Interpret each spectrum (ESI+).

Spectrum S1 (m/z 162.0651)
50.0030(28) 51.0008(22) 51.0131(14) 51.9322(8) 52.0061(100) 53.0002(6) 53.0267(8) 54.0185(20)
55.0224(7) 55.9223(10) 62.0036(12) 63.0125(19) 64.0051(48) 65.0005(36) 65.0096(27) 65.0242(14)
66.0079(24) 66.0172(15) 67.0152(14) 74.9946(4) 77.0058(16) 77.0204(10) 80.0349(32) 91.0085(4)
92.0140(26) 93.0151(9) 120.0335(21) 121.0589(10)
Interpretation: Best ion formula, uncertain: C8H8N3O+. This scan alone may not settle the call. Eluted at 49 s.
Fragment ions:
  50.0030: C3N+
  62.0036: C4N+
  65.0005: C4HO+

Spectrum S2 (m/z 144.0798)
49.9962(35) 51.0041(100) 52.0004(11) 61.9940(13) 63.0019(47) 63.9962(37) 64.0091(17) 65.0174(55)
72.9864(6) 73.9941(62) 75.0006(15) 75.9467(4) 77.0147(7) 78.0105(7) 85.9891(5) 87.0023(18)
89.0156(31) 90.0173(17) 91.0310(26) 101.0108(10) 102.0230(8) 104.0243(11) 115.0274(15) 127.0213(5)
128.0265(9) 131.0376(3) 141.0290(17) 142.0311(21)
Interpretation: Ion formula C10H10N+; adduct and structure open. This scan alone may not settle the call. Some main peaks are unassigned, so the spectrum may be mixed. Eluted at 49 s.

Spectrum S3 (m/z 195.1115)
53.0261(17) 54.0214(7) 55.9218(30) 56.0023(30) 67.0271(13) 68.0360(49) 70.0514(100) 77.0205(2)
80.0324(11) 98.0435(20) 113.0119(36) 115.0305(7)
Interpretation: C10H15N2O2+; most likely C10H14N2O2 as [M+H]+. No structure assigned. This scan alone may not settle the call. Eluted at 51 s.

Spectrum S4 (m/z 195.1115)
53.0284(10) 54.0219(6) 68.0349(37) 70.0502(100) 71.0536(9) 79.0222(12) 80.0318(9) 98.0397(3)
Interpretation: Best ion formula, uncertain: C10H15N2O2+. This scan alone may not settle the call. Some main peaks are unassigned, so the spectrum may be mixed. Eluted at 51 s.

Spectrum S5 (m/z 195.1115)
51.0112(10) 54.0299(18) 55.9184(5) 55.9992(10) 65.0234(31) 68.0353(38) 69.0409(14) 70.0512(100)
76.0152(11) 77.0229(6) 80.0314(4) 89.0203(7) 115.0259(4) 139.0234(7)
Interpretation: C10H15N2O2+; most likely C10H14N2O2 as [M+H]+. No structure assigned. This scan alone may not settle the call. Eluted at 52 s.

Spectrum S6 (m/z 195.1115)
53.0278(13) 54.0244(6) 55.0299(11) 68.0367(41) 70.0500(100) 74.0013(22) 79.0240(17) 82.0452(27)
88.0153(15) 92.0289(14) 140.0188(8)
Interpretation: Best ion formula, uncertain: C10H15N2O2+. This scan alone may not settle the call. Some main peaks are unassigned, so the spectrum may be mixed. Eluted at 52 s.

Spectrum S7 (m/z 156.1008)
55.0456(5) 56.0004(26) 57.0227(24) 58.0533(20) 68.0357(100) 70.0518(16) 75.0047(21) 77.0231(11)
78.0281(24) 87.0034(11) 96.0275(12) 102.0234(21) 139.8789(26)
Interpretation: Best ion formula, uncertain: C8H14NO2+. This scan alone may not settle the call. Some main peaks are unassigned, so the spectrum may be mixed. Eluted at 53 s.

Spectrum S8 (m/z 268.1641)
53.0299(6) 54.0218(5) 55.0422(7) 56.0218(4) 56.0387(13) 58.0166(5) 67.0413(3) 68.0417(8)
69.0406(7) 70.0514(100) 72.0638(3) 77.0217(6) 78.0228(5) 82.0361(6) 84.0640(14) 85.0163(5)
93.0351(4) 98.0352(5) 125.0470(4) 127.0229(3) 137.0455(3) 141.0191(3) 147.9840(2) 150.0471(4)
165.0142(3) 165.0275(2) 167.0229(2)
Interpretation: Best ion formula, uncertain: C13H22N3O3+. This scan alone may not settle the call. Eluted at 53 s.
Fragment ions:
  98.0352: C3H4N3O+

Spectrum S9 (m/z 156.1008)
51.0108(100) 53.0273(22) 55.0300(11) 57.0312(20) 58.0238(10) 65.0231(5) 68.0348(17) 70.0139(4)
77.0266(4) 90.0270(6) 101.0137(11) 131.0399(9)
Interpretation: Best ion formula, uncertain: C8H14NO2+. This scan alone may not settle the call. Eluted at 53 s.

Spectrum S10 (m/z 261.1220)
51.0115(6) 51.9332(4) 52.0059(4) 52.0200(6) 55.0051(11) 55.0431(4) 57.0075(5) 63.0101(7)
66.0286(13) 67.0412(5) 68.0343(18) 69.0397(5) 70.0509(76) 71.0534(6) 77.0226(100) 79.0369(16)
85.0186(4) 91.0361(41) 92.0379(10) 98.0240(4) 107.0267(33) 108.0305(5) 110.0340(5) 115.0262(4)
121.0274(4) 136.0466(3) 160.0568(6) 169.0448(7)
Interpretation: Likely cyclo(tyrosyl-prolyl), O=C1NC(Cc2ccc(O)cc2)C(=O)N2CCCC12 or a close isomer (C14H16N2O3, [M+H]+). Likely class: Carboxylic acids and derivatives. This scan alone may not settle the call. Eluted at 56 s.
Fragment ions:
  77.0226: C2H5O3+
  98.0240: C4H4NO2+
  121.0274: C7H5O2+
Chance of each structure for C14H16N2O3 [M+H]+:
  cyclo(tyrosyl-prolyl), O=C1NC(Cc2ccc(O)cc2)C(=O)N2CCCC12 (0.86)
  something else (0.14)

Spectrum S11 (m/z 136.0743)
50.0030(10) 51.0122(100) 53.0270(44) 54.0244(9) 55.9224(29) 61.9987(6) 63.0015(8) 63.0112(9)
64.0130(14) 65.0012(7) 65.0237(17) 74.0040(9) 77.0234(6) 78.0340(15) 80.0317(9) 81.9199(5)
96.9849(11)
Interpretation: Best ion formula, uncertain: C8H10NO+. This scan alone may not settle the call. Some main peaks are unassigned, so the spectrum may be mixed. Eluted at 57 s.

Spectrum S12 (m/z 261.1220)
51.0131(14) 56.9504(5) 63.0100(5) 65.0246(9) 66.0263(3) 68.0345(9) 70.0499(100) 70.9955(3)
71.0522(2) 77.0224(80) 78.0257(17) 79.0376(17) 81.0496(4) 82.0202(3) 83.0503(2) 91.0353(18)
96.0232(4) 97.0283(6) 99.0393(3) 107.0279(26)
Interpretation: Ion formula C14H17N2O3+; adduct and structure open. This scan alone may not settle the call. Eluted at 57 s.

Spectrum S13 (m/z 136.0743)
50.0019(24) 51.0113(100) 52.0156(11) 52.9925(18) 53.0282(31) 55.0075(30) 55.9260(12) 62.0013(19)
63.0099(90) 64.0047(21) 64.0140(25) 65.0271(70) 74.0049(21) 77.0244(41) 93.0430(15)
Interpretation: Best ion formula, uncertain: C8H10NO+. This scan alone may not settle the call. Eluted at 57 s.
Fragment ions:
  50.0019: C3N+
  62.0013: C4N+

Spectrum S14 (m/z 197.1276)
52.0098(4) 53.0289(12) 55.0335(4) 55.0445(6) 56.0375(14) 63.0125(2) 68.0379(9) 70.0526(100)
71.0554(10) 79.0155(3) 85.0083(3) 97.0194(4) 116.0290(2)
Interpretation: Best ion formula, uncertain: C10H17N2O2+. Likely class: Carboxylic acids and derivatives. This scan alone may not settle the call. Eluted at 58 s.
Chance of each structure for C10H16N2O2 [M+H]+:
  2-(pyrrolidine-1-carbonyl)pyrrolidine-1-carbaldehyde, O=CN1CCCC1C(=O)N1CCCC1 (0.13)
  something else (0.87)

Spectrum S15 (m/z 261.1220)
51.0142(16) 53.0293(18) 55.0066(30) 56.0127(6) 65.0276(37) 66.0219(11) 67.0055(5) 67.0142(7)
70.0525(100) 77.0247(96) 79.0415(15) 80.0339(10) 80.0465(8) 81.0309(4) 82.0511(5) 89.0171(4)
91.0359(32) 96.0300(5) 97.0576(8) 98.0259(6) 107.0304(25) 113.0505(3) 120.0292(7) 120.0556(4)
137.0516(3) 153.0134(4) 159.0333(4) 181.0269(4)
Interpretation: C14H17N2O3+; most likely C14H16N2O3 as [M+H]+. No structure assigned. This scan alone may not settle the call. Eluted at 59 s.
Fragment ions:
  77.0247: C2H5O3+
  80.0339: CH6NO3+

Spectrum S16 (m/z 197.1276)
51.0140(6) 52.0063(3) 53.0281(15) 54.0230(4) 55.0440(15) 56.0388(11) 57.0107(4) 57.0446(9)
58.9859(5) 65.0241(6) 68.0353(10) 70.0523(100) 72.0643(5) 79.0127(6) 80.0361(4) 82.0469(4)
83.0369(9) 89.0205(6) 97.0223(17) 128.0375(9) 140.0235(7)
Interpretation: Best ion formula, uncertain: C10H17N2O2+. This scan alone may not settle the call. Eluted at 59 s.
Fragment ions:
  57.0446: C2H5N2+

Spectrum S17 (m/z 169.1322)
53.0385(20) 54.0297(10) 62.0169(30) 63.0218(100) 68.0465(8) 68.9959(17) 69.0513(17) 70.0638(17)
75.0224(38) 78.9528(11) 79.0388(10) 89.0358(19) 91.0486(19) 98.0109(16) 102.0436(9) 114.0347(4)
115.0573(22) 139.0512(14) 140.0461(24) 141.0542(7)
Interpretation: Best ion formula, uncertain: C9H17N2O+. This ion alone may not settle the call. Some main peaks are unassigned, so the spectrum may be mixed. Eluted at 59 s.

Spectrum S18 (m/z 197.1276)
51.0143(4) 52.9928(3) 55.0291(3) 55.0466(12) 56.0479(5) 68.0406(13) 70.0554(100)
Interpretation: Best ion formula, uncertain: C10H17N2O2+. This scan alone may not settle the call. Some main peaks are unassigned, so the spectrum may be mixed. Eluted at 60 s.

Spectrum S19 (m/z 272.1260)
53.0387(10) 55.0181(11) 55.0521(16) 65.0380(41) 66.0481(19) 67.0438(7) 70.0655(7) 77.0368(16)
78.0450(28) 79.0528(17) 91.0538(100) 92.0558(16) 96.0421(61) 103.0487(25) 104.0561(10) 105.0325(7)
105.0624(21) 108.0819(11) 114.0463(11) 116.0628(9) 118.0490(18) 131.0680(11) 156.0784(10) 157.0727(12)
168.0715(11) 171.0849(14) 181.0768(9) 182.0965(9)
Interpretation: Low-mass fragments fit 118.0490 C4H8NO3+, 108.0819 C7H10N+, 70.0655 C4H8N+, 55.0181 C3H3O+, 53.0387 C4H5+. Eluted at 61 s.

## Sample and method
Organism or sample type: Antarctic bacteria
Mass spectrometer: Agilent QTOF
This injection: medium: YES
Title: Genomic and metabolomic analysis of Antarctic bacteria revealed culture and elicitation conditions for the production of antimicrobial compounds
Keywords: Metabolome, Antarctic, Bacteria
